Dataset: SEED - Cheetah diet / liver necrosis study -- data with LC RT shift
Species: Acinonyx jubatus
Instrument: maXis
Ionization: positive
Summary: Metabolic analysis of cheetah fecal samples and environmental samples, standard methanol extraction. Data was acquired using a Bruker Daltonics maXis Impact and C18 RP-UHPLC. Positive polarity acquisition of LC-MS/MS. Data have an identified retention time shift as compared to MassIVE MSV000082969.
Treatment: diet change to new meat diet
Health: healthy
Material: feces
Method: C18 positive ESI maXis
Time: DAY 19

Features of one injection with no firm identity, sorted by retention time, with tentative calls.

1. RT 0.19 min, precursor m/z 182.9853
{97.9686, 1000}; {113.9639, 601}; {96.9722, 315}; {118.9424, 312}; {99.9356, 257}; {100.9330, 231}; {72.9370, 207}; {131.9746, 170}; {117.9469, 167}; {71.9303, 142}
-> Reads as inorganic or metal-containing ion. Confidence 0.80.

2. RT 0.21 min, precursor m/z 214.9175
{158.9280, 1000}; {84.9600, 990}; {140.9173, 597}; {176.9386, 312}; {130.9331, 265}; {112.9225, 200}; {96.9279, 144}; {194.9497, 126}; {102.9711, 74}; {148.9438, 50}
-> Reads as inorganic or metal-containing ion. Confidence 0.80.

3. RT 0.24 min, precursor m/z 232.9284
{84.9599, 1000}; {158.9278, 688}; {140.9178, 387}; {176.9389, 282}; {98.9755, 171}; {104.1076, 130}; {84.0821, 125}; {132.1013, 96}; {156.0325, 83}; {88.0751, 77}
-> Reads as inorganic or metal-containing ion. Confidence 0.80.

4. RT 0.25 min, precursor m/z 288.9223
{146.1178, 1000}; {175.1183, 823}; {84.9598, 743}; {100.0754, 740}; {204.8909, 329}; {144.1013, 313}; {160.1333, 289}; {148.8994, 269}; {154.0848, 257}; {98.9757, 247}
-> Unassigned.

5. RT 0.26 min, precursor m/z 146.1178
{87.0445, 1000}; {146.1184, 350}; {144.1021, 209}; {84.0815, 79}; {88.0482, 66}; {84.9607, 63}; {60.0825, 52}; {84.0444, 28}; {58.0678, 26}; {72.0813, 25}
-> [M]+ of C7H16NO2; best candidate, uncertain: Acetylcholine, CC(=O)OCC[N+](C)(C)C. Confidence 0.57.
Ranked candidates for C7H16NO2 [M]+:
  Acetylcholine, CC(=O)OCC[N+](C)(C)C, p=0.57
  Deoxycarnitine, C[N+](C)(C)CCCC(=O)O, p=0.09
  other, p=0.34
Peak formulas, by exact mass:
  84.0815 = C5H10N+ (loss of C2H6O2)
  87.0445 = C4H7O2+ (loss of C3H9N)
  146.1184 = C7H16NO2+ (precursor)

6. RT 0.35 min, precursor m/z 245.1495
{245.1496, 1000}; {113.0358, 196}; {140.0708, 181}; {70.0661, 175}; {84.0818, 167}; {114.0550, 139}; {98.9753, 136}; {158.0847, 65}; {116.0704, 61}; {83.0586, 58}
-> The ion is C11H21N2O4+. This scan alone may not settle the call. Confidence 0.97.
Peak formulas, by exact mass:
  70.0661 = C4H8N+
  84.0818 = C5H10N+
  114.0550 = C5H8NO2+
  116.0704 = C5H10NO2+
  140.0708 = C7H10NO2+
  158.0847 = C10H10N2+•
  245.1496 = C11H21N2O4+ (precursor)

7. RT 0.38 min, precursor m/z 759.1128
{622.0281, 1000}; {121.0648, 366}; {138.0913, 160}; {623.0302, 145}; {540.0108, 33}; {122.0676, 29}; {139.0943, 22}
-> Small ions: 138.0913 C8H12NO+, 121.0648 C8H9O+.

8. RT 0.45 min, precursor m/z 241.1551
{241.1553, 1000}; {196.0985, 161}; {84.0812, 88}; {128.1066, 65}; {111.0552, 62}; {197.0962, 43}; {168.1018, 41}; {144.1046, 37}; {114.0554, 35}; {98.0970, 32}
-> The ion is C12H21N2O3+. This scan alone may not settle the call.

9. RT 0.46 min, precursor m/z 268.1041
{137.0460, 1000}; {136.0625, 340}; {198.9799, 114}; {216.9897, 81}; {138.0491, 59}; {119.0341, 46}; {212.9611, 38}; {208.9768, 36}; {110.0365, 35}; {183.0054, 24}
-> Tentatively Adenosine, Nc1ncnc2c1ncn2C1OC(CO)C(O)C1O or a related isomer (C10H13N5O4, [M+H]+). Confidence 0.54.
Ranked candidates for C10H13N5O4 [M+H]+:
  Adenosine, Nc1ncnc2c1ncn2C1OC(CO)C(O)C1O, p=0.37
  other, p=0.63
Peak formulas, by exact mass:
  119.0341 = C4H7O4+
  136.0625 = C5H6N5+
  137.0460 = C5H5N4O+

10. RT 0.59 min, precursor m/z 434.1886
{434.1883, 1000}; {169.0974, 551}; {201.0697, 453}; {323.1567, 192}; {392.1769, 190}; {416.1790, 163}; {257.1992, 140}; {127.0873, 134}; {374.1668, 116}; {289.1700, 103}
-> Ion C17H32N5O4S2+, likely [M+H]+ of C17H31N5O4S2; structure open. Confidence 0.84.
Peak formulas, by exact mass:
  127.0873 = C6H11N2O+
  169.0974 = C8H13N2O2+
  289.1700 = C12H25N4O2S+
  323.1567 = C12H27N4O2S2+
  374.1668 = C15H28N5O2S2+ (loss of C2H4O2)
  416.1790 = C17H30N5O3S2+ (loss of H2O)
  434.1883 = C17H32N5O4S2+ (precursor)

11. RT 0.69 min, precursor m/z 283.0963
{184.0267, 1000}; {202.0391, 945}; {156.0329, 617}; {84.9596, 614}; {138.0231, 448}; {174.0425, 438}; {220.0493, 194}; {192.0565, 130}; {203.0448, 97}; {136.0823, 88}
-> Reads as calcium adduct ion (CaC11H19N2O4+). Confidence 0.78.

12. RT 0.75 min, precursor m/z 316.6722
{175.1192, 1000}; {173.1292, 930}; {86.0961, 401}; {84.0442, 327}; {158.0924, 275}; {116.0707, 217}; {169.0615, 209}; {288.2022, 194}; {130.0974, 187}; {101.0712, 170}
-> Small ions: 116.0707 C5H10NO2+, 101.0712 C4H9N2O+, 86.0961 C5H12N+, 84.0442 C4H6NO+.

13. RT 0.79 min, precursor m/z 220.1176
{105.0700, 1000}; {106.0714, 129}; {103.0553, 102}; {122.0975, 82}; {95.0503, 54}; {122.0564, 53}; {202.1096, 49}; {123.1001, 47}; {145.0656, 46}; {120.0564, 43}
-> Best ion formula, uncertain: C9H18NO5+. This scan alone may not settle the call. Confidence 0.72.
Peak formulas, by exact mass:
  105.0700 = C8H9+
  122.0975 = C8H12N+ (loss of CH6O5)

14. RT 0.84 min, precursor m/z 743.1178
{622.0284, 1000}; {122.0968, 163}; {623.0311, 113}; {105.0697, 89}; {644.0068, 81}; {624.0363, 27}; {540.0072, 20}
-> Small ions: 122.0968 C8H12N+, 105.0697 C8H9+.

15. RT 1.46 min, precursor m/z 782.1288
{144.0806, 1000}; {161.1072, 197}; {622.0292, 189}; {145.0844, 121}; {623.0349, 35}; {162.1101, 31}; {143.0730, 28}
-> Small ions: 161.1072 C10H13N2+, 144.0806 C10H10N+.
